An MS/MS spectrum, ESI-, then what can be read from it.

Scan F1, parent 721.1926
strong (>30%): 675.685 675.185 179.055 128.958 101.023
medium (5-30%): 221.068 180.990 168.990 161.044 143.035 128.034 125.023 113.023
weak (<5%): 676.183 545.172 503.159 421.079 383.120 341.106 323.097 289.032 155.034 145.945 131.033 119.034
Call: Losses from the precursor: CH2O2 to 675.185. Low-mass fragments fit 128.034 C5H6NO3-, 101.023 C4H5O3-.
